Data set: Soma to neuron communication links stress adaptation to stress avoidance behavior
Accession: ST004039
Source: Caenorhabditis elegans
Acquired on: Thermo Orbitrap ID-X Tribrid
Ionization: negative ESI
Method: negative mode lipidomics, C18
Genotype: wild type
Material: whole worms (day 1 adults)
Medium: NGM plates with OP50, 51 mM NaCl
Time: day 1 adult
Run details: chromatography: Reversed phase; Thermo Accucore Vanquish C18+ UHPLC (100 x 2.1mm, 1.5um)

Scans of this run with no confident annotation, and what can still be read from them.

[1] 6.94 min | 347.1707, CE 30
59.014 | 1.00 <C2H3O2->
87.009 | 0.17 <C3H3O3->
176.061 | 0.14
153.895 | 0.13
154.858 | 0.12
103.847 | 0.11
Call: Best ion formula, uncertain: C16H27O8-. The spectrum may be mixed.

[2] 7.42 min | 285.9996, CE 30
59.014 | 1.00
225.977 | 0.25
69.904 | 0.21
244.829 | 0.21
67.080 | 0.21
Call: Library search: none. Candidate ion formulas, none certain: C11H6F2NO4S- (score 0.09, explains 52%). The spectrum may be mixed.

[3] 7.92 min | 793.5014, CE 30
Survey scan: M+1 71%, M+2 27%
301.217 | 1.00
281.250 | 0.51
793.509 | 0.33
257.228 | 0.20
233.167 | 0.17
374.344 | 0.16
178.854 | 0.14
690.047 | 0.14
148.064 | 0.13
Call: Best ion formula, uncertain: C44H74O10P-. This scan alone may not settle the call.

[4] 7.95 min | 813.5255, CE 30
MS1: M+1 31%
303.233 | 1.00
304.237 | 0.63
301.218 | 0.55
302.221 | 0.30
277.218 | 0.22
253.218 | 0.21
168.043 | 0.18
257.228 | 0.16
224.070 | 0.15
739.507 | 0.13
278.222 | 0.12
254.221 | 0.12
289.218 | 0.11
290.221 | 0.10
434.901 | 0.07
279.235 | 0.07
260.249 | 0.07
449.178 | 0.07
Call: [M-H]- of C47H76NO8P; a weak lead is CCC=CCC=CCC=CCC=CCC=CCCCC(=O)OCC(COP(=O)(O)OCCN(C)C)OC(=O)CCCC=CCC=CCC=CCC=CCCCCC or something close to it. What was isolated is the M+1 isotope of that ion.

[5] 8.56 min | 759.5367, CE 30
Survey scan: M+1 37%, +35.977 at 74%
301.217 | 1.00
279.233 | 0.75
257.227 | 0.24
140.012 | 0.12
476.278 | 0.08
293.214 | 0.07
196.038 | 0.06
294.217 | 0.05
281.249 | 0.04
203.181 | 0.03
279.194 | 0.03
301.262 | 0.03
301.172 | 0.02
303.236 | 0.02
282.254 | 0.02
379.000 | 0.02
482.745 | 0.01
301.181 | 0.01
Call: Tentatively the lipid PE O-36:3;O2 (C41H78NO9P, [M-H]-). What was isolated is the M+1 isotope of that ion.

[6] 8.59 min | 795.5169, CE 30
277.217 | 1.00 <C18H29O2->
281.249 | 0.73 <C18H33O2->
304.237 | 0.43
283.264 | 0.41 <C18H35O2->
303.234 | 0.37
282.255 | 0.20
315.196 | 0.16 <C20H27O3->
343.367 | 0.13
110.865 | 0.11
Call: C44H76O10P-; most likely C44H77O10P as [M-H]-. No structure assigned.

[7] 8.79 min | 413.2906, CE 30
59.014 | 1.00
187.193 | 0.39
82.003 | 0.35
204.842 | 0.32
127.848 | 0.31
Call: Best ion formula, uncertain: C23H41O6-. Much of the strong signal is not assigned to this ion. The spectrum may be mixed.

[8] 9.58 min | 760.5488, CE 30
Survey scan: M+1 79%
281.250 | 1.00 <C18H33O2->
293.212 | 0.78 <C18H29O3->
241.218 | 0.60 <C15H29O2->
687.549 | 0.36
383.751 | 0.13
Call: Best ion formula, uncertain: C41H79NO9P-.
